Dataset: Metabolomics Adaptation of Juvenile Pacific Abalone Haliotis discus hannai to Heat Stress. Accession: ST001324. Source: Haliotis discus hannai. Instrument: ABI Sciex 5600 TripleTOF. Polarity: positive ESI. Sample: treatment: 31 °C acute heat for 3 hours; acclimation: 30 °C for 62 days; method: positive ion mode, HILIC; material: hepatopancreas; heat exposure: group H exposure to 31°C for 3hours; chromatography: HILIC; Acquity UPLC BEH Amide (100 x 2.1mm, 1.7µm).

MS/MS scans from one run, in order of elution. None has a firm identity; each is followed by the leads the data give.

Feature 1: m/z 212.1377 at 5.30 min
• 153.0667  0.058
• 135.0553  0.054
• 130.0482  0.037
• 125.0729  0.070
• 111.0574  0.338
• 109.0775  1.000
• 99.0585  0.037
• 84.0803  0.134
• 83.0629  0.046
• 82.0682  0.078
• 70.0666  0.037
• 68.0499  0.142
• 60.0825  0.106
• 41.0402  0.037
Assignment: Best ion formula, uncertain: C10H18N3O2+. This spectrum alone may not be enough to confirm it. Estimated probability 0.54.
Assigned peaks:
60.0825 C3H10N+ (loss of C7H8N2O2)
68.0499 C4H6N+ (loss of C6H12N2O2)
84.0803 C5H10N+ (loss of C5H8N2O2)
109.0775 C6H9N2+ (loss of C4H9NO2)
111.0574 C5H7N2O+ (loss of C5H11NO)
125.0729 C6H9N2O+ (loss of C4H9NO)
135.0553 C7H7N2O+ (loss of C3H11NO)
153.0667 C7H9N2O2+ (loss of C3H9N)

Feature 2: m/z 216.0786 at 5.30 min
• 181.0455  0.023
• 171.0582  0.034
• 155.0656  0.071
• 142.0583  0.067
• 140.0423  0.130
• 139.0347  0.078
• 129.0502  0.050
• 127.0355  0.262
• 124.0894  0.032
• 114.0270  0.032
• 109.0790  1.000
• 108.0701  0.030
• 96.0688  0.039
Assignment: C8H14N3O2S+; most likely C8H13N3O2S as [M+H]+. No structure assigned. Much of the strong signal is not assigned to this ion.

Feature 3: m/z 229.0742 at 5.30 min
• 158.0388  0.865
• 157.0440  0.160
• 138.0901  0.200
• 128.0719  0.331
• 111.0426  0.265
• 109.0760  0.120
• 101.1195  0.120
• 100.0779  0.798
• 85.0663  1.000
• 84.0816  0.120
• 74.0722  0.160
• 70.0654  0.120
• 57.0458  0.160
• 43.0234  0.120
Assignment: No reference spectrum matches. Formula candidates: C8H13N4O2S+, score 0.27. Low-mass fragments fit 100.0779 C5H10NO+, 84.0816 C5H10N+, 74.0722 C2H8N3+, 70.0654 C4H8N+, 57.0458 C2H5N2+.

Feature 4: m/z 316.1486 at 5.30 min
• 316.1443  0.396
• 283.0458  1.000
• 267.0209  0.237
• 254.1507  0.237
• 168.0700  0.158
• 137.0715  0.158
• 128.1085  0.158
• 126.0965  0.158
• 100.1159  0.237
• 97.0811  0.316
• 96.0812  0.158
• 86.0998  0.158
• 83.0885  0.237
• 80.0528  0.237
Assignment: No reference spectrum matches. No confident formula.

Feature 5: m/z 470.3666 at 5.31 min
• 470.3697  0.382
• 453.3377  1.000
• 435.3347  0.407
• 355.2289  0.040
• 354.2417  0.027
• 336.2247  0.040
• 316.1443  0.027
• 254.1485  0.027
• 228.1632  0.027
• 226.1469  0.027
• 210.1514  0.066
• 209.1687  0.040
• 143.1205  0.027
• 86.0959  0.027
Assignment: C24H48N5O4+; most likely C24H44N4O4 as [M+NH4]+. No structure assigned.

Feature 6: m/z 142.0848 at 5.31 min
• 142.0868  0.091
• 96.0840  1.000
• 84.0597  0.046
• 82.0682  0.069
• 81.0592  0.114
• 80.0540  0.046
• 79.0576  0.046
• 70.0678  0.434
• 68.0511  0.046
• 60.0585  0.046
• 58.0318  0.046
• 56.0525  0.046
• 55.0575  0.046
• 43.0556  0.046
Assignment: Best ion formula, uncertain: C7H12NO2+. Much of the strong signal is not assigned to this ion.

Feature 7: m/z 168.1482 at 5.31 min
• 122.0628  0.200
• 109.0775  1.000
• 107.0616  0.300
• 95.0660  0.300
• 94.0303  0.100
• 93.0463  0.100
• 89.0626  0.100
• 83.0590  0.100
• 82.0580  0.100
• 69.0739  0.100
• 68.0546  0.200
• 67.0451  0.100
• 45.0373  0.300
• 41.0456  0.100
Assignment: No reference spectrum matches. No confident formula.

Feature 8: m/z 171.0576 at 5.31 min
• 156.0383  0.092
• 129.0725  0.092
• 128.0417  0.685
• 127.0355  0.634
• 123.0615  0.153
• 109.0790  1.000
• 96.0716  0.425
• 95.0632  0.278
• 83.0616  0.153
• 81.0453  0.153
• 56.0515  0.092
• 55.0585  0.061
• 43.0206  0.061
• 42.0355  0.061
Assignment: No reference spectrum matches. No confident formula.
